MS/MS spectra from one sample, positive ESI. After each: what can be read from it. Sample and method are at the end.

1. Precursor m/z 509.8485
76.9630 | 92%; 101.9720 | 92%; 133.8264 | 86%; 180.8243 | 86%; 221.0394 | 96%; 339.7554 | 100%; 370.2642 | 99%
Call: Likely inorganic or metal-containing ion. RT 1701 s. Collision energy 21.

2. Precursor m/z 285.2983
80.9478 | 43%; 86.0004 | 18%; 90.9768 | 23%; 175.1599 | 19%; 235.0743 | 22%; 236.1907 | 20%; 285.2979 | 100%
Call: Tentative composition C18H38NO+. The selected precursor is its M+1 isotope peak. The spectrum may be mixed. RT 1716 s. Collision energy 21.

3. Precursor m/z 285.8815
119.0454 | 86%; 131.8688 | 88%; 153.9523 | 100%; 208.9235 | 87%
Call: Likely inorganic or metal-containing ion. The spectrum may be mixed. RT 1727 s. Collision energy 21.

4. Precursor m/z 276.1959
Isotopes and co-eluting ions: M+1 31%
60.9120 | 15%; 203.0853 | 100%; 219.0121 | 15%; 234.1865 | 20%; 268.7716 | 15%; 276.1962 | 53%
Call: Tentative composition C17H26NO2+. This scan alone may not settle the call. Some main peaks are unassigned, so the spectrum may be mixed. RT 1735 s. Collision energy 21.

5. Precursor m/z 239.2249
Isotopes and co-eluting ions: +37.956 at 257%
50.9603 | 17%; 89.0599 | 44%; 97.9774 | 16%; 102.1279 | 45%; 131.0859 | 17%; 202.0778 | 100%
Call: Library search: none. Formula: undetermined. RT 1736 s. Collision energy 21.

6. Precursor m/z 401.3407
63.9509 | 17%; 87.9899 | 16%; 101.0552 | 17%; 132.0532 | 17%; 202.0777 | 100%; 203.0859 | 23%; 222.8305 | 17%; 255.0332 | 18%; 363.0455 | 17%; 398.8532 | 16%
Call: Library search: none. Ranked ion formulas (unconfirmed): C27H45O2+ (31% of fragment height). RT 1737 s. Collision energy 21.

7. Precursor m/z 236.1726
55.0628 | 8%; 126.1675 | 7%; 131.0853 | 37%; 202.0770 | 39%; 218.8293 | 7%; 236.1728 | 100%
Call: Tentative composition C15H23O2+. The selected precursor is its M+1 isotope peak. RT 1763 s. Collision energy 21.

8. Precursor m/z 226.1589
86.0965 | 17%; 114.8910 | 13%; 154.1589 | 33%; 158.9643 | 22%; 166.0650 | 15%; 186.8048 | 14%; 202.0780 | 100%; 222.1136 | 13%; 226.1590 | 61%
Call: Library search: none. Formula: undetermined. The spectrum may be mixed. RT 1764 s. Collision energy 21.

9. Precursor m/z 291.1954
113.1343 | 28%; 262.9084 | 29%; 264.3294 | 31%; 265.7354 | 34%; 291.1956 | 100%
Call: Tentative composition C18H27O3+. RT 1772 s. Collision energy 21.

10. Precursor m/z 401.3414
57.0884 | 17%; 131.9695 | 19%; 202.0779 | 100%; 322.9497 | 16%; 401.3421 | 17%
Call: Tentative composition C27H45O2+. RT 1782 s. Collision energy 21.

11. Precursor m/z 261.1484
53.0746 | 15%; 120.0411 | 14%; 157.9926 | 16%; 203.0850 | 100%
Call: Tentative composition C16H21O3+. This ion alone may not settle the call. Some main peaks are unassigned, so the spectrum may be mixed. RT 1790 s. Collision energy 21.

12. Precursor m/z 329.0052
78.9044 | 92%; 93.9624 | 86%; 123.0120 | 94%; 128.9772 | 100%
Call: Likely inorganic or metal-containing ion. RT 1791 s. Collision energy 21.

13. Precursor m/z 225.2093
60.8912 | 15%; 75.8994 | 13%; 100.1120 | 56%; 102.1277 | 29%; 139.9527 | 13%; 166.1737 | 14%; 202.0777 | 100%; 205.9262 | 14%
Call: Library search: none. Formula: undetermined. RT 1795 s. Collision energy 21.

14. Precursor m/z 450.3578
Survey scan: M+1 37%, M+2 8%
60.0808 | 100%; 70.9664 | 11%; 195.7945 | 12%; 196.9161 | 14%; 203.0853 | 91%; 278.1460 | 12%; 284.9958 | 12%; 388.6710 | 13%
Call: Tentative composition C27H48NO4+. RT 1800 s. Collision energy 21.

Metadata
Species: Homo sapiens; human cytomegalovirus
Mass spectrometer: Thermo Orbitrap Exploris 240
Sample: strain: primary human foreskin fibroblasts (HFF); material: cultured primary fibroblast cells; treatment: HCMV infection with vehicle (water); time: 72 hours post infection; method: positive mode, reversed phase C18; dna synthesis inhibtor: H20 Time
Project: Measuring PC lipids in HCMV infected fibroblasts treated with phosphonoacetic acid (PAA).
